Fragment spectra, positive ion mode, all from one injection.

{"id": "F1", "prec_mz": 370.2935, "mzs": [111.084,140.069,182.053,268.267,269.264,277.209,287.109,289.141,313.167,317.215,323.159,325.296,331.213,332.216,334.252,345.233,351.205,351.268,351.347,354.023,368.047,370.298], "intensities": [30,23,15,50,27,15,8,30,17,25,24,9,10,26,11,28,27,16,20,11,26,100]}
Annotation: Ion formula probably C21H40NO4+. A better scan would help confirm this. Some main peaks are unassigned, so the spectrum may be mixed. Observed at 5.4 min.

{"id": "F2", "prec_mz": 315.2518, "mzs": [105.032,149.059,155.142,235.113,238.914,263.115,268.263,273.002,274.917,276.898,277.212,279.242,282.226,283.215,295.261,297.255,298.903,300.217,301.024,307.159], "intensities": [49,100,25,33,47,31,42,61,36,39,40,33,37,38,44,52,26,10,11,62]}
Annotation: Ion formula probably C18H35O4+. A better scan would help confirm this. Some main peaks are unassigned, so the spectrum may be mixed. Observed at 5.5 min.

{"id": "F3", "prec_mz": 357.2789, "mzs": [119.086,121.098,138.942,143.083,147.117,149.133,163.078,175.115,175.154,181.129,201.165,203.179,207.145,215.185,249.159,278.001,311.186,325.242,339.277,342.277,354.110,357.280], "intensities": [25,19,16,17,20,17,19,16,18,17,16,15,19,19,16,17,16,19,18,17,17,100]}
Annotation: Ion formula probably C24H37O2+. Some main peaks are unassigned, so the spectrum may be mixed. Observed at 5.5 min.

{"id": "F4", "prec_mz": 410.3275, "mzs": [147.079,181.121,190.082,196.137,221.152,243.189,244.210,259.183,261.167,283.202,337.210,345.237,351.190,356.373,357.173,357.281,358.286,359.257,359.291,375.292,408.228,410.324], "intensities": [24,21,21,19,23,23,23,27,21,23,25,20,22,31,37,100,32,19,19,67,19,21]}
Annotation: Ion formula probably C24H44NO4+. Some main peaks are unassigned, so the spectrum may be mixed. Observed at 5.5 min.

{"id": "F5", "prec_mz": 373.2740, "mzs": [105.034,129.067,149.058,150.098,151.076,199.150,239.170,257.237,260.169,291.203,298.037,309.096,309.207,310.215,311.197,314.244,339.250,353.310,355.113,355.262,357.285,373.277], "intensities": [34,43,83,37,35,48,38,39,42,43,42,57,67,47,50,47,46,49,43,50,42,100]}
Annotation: Neutral losses: H2O to 355.262. No confident formula. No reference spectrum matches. Observed at 5.6 min.

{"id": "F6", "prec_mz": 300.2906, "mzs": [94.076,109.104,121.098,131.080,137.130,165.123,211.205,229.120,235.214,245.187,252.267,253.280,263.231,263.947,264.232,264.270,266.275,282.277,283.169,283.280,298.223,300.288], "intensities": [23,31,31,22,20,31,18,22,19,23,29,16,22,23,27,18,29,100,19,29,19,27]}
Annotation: Ion formula C18H38NO2+; adduct and structure open. Some main peaks are unassigned, so the spectrum may be mixed. Observed at 5.7 min.

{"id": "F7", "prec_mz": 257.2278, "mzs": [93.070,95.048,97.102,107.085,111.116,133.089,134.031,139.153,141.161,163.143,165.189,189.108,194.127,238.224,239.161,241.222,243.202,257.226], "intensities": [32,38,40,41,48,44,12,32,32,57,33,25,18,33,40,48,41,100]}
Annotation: Small ions: 111.116 C8H15+, 97.102 C7H13+, 93.070 C7H9+. No confident formula. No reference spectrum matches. Observed at 5.7 min.

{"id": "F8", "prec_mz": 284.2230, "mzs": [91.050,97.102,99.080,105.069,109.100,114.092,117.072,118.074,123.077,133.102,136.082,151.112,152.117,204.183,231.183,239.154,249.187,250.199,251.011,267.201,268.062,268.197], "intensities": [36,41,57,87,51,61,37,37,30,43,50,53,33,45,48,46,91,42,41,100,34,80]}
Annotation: Ion formula probably C16H30NO3+. Some main peaks are unassigned, so the spectrum may be mixed. Observed at 5.7 min.

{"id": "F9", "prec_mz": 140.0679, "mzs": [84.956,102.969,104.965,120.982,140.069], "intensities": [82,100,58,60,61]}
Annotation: Ion formula probably C5H11NNaO2+. This ion alone may not settle the call. Some main peaks are unassigned, so the spectrum may be mixed. Observed at 5.7 min.

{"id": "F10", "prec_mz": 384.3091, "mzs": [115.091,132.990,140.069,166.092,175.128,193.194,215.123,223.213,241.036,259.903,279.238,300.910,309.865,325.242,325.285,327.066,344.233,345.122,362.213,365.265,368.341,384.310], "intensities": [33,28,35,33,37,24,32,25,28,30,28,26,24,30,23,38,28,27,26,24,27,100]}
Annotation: Ion formula probably C22H42NO4+. A better scan would help confirm this. Some main peaks are unassigned, so the spectrum may be mixed. Observed at 5.8 min.

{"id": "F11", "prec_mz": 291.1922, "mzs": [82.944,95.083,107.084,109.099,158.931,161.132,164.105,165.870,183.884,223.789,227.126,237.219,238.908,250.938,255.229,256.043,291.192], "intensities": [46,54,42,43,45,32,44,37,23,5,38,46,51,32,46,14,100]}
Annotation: Ion formula C16H28NaO3+; adduct and structure open. This ion alone may not settle the call. Some main peaks are unassigned, so the spectrum may be mixed. Observed at 5.9 min.

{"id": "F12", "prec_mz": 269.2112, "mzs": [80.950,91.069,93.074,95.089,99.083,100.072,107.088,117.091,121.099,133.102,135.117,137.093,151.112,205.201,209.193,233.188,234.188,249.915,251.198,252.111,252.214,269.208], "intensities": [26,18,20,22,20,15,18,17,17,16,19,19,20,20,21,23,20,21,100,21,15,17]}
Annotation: Ion formula C16H29O3+; adduct and structure open. Some main peaks are unassigned, so the spectrum may be mixed. Observed at 5.9 min.

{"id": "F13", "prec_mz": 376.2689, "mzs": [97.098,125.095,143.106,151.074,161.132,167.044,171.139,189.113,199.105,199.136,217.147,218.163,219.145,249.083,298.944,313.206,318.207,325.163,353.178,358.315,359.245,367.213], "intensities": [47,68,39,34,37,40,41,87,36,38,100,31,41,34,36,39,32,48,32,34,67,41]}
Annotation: Formula candidates: C19H38NO6+ (score 0.58, explains 47%). If right, neutral C19H34O6, [M+NH4]+. Under C19H38NO6+: peaks explained: 359.245 C19H35O6+, 189.113 C9H17O4+, 171.139 C10H19O2+, 161.132 C12H17+, 151.074 C9H11O2+, 143.106 C8H15O2+, 125.095 C8H13O+. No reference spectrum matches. Observed at 5.9 min.

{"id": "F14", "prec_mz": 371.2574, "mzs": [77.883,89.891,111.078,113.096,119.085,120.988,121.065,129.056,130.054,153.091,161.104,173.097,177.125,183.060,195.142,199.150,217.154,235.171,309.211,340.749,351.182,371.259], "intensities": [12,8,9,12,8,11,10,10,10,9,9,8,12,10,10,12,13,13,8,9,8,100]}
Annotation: Ion formula probably C24H35O3+. A better scan would help confirm this. Observed at 6.0 min.

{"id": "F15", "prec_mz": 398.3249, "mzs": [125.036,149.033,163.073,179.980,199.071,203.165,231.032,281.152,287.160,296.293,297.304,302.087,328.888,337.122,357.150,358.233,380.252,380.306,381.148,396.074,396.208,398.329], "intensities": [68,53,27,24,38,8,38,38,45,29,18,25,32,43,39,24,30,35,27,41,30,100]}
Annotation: Ion formula probably C23H44NO4+. A better scan would help confirm this. Some main peaks are unassigned, so the spectrum may be mixed. Observed at 6.0 min.

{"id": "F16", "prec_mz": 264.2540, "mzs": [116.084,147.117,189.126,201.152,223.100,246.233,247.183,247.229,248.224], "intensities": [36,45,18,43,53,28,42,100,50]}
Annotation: Neutral losses: NH3 to 247.229. No confident formula. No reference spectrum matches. Observed at 6.1 min.

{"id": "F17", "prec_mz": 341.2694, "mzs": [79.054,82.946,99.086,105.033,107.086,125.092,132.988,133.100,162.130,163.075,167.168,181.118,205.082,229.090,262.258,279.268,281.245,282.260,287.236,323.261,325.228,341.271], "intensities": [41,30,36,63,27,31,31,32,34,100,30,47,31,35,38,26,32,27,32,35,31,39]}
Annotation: Ion formula probably C20H37O4+. Some main peaks are unassigned, so the spectrum may be mixed. Observed at 6.2 min.

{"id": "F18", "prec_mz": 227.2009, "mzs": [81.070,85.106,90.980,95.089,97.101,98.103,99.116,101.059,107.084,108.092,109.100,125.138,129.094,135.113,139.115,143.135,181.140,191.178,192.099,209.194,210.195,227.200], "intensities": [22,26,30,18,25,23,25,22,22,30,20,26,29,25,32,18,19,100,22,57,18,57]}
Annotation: Ion formula C14H27O2+; adduct and structure open. Observed at 6.7 min.

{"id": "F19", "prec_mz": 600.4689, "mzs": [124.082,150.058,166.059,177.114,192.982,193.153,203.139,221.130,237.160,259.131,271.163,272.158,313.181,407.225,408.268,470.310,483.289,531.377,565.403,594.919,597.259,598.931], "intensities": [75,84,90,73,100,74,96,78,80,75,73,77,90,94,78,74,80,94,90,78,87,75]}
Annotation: Ion formula probably C30H66NO10+. A better scan would help confirm this. Some main peaks are unassigned, so the spectrum may be mixed. Observed at 6.7 min.

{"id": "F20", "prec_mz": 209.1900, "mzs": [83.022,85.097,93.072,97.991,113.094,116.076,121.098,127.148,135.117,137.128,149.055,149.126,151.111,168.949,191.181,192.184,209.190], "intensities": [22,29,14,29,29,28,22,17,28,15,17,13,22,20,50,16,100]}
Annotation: Ion formula probably C14H25O+. Some main peaks are unassigned, so the spectrum may be mixed. Observed at 6.7 min.

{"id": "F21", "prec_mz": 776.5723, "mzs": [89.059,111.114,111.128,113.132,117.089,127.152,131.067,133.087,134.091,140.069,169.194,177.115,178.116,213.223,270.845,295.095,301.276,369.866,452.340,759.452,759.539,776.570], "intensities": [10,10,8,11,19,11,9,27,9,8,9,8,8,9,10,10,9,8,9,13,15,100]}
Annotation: Ion formula probably C38H82NO14+. A better scan would help confirm this. Observed at 6.8 min.

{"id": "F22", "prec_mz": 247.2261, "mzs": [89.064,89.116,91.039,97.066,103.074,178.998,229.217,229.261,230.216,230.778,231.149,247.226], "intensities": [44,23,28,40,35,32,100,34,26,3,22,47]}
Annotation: Ion formula probably C14H31O3+. A better scan would help confirm this. Observed at 7.2 min.

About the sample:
Species: Homo sapiens
MS platform: maXis
Run details: method: C18 positive ESI, maXis Q-TOF; clinical group: healthy; treatment: personal products resumed; material: skin swab, Armpit; time: week 9
Project: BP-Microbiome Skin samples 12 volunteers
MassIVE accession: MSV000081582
